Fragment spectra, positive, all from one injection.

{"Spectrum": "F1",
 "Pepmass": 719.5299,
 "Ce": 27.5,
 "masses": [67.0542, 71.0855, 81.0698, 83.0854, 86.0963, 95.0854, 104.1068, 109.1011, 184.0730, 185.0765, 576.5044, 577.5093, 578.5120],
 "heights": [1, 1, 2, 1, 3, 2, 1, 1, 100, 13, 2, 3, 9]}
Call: Ranked ion formulas (unconfirmed): C38H76N2O8P+ (score 0.28, explains 100%). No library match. The spectrum may be mixed. RT = 1071 s

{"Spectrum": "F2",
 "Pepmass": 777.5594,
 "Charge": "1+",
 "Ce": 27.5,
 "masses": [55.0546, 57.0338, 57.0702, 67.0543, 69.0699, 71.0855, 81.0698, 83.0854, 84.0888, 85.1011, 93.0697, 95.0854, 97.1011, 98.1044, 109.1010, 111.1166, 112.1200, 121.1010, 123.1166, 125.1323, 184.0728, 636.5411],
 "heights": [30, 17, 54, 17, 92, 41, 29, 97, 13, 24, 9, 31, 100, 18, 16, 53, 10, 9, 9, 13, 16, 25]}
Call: Mass differences fit C2H8NO4P to 636.5411. Small ions: 125.1323 C9H17+, 123.1166 C9H15+, 121.1010 C9H13+, 111.1166 C8H15+, 109.1010 C8H13+, 97.1011 C7H13+, 95.0854 C7H11+, 93.0697 C7H9+, 85.1011 C6H13+, 83.0854 C6H11+, 81.0698 C6H9+, 71.0855 C5H11+, 69.0699 C5H9+, 67.0543 C5H7+, 57.0702 C4H9+, 57.0338 C3H5O+, 55.0546 C4H7+. No confident formula. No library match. RT = 1083 s

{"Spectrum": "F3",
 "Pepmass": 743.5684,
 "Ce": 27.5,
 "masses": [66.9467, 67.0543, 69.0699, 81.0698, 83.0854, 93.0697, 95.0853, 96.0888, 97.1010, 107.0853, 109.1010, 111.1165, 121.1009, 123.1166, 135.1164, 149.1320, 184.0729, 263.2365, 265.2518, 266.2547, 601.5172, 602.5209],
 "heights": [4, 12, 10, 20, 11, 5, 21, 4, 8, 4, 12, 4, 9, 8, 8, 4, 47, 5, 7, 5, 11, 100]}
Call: Ranked ion formulas (unconfirmed): C41H80N2O7P+ (score 0.75, explains 94%). Top candidate: [M+H]+ of C41H79N2O7P. If C41H80N2O7P+: peaks explained: 601.5172 C39H69O4+, 265.2518 C18H33O+, 263.2365 C18H31O+, 149.1320 C11H17+, 135.1164 C10H15+, 123.1166 C9H15+, 121.1009 C9H13+, 109.1010 C8H13+, 107.0853 C8H11+, 97.1010 C7H13+, 95.0853 C7H11+, 93.0697 C7H9+, 83.0854 C6H11+, 81.0698 C6H9+, 69.0699 C5H9+, 67.0543 C5H7+. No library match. The spectrum may be mixed. RT = 1070 s

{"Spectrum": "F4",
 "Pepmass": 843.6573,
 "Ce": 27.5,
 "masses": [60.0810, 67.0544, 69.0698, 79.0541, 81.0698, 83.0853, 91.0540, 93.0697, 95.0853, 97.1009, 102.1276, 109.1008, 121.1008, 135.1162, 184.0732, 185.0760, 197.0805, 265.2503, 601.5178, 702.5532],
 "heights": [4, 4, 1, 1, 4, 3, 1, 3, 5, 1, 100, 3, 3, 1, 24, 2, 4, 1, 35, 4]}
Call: Small ions: 102.1276 C6H16N+, 95.0853 C7H11+. No confident formula. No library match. RT = 1068 s

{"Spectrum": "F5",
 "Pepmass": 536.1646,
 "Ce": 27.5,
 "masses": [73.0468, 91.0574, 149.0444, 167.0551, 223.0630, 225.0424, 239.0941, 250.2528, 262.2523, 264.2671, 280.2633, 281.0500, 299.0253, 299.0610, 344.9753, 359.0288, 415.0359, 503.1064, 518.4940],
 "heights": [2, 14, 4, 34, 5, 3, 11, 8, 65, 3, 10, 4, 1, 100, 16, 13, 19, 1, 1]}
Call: Likely siloxane background ion. Confidence 0.95. RT = 1080 s

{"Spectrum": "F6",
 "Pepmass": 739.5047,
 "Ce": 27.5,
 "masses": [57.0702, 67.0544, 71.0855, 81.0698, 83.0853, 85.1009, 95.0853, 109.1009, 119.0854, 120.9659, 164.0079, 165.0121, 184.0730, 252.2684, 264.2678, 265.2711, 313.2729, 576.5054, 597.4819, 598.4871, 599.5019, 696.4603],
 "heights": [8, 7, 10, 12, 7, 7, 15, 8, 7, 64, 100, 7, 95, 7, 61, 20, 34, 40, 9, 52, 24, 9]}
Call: Mass differences fit C2H8NO4P to 598.4871. Small ions: 119.0854 C9H11+, 109.1009 C8H13+, 95.0853 C7H11+, 85.1009 C6H13+, 83.0853 C6H11+, 81.0698 C6H9+, 71.0855 C5H11+, 67.0544 C5H7+, 57.0702 C4H9+. No confident formula. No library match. RT = 1062 s

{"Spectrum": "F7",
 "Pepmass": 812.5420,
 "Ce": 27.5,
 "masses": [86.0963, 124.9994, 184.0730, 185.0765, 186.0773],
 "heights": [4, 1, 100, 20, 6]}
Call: Best ion formula, uncertain: C44H79NO10P+. Class: Glycerophospholipids. Confidence 0.70. The spectrum may be mixed. RT = 1077 s

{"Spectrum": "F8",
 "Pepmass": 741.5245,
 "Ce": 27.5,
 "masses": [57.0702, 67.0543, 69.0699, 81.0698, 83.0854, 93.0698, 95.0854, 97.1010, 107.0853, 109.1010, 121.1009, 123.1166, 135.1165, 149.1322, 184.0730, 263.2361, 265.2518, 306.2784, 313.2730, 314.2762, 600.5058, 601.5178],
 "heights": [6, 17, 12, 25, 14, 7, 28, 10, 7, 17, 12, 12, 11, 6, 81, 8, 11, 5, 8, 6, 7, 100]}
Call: Ion formula C41H75NO8P+; adduct and structure open. Class: Glycerophospholipids. The selected precursor is its M+1 isotope peak. Confidence 0.97. RT = 1072 s

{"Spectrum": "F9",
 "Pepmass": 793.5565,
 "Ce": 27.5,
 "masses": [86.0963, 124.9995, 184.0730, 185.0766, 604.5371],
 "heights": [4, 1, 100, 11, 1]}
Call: Best ion formula, uncertain: C45H79NO8P+. The spectrum may be mixed. RT = 1061 s

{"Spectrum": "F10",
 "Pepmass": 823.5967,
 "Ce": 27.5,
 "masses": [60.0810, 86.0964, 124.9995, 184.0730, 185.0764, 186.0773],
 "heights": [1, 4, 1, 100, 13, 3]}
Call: A weak lead: PC 38:6, C46H80NO8P, [M+NH4]+. A better scan would help confirm this. Confidence 0.69. RT = 1082 s

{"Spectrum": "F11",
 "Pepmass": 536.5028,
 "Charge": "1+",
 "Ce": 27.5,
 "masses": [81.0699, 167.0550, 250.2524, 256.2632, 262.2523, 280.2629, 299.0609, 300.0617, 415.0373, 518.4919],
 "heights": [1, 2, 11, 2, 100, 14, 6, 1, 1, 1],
 "ion": ["", "", "C17H32N+", "", "C18H32N+", "C18H34NO+", "", "", "", ""]}
Call: A weak lead: Cer 34:2;O2, C34H65NO3, [M+H]+. Confidence 0.53. RT = 1065 s

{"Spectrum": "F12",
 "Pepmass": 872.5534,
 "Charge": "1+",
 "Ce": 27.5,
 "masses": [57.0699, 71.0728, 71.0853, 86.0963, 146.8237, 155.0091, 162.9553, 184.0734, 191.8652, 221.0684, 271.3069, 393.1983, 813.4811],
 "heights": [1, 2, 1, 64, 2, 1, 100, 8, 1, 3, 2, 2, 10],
 "ion": ["", "", "", "C5H12N+", "", "", "C2H5KO4P+", "", "", "", "", "", "C45H75KO8P+ loss of C3H9N"]}
Call: Probably PC 40:6, C48H84NO8P, as [M+K]+. This ion alone may not settle the call. Confidence 0.76. RT = 1080 s

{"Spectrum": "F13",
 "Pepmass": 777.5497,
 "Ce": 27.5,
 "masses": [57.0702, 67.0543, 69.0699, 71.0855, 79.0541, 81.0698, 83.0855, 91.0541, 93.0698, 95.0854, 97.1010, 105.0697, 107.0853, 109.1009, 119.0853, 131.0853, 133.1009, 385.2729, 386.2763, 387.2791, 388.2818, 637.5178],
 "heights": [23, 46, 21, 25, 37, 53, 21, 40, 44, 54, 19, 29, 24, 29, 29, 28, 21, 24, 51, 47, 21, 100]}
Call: Small ions: 133.1009 C10H13+, 131.0853 C10H11+, 119.0853 C9H11+, 109.1009 C8H13+, 107.0853 C8H11+, 105.0697 C8H9+, 97.1010 C7H13+, 95.0854 C7H11+, 93.0698 C7H9+, 91.0541 C7H7+, 83.0855 C6H11+, 81.0698 C6H9+, 79.0541 C6H7+, 71.0855 C5H11+, 69.0699 C5H9+, 67.0543 C5H7+, 57.0702 C4H9+. Possible markers: 91.0541 (benzyl or tropylium). No confident formula. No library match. RT = 1067 s

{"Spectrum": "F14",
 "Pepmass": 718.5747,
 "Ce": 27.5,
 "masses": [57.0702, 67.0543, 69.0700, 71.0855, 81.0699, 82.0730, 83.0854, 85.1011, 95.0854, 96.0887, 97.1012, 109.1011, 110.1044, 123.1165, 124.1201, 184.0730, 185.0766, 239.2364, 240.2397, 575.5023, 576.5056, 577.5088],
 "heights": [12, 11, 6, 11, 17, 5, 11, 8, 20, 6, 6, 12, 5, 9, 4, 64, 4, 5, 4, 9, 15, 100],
 "ion": ["C4H9+", "C5H7+", "C5H9+", "C5H11+", "C6H9+", "", "C6H11+", "C6H13+", "C7H11+", "", "C7H13+", "C8H13+", "", "C9H15+", "", "", "", "C16H31O+", "", "C37H67O4+ loss of C3H14NO3P", "", ""]}
Call: Best ion formula, uncertain: C40H81NO7P+. Confidence 0.81. The spectrum may be mixed. RT = 1064 s

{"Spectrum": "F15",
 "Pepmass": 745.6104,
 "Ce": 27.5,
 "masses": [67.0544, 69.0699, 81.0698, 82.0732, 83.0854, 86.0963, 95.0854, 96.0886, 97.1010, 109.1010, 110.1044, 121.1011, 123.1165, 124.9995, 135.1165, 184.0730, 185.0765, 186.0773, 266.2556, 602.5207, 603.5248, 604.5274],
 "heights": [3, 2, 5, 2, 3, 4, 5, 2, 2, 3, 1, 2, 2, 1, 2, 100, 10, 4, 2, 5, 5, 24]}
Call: A weak lead: SM 37:2;O2, C42H83N2O6P, [M+H]+. The selected precursor is its M+2 isotope peak. Confidence 0.65. The spectrum may be mixed. RT = 1065 s

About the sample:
Instrument: Thermo Q Exactive Orbitrap
Run details: method: positive mode; run type: pooled QC; sample source: Heart; chromatography: Reversed phase; Imtakt Cadenza CD-C18 (150 x 2.1mm, 3um); material: Heart
Data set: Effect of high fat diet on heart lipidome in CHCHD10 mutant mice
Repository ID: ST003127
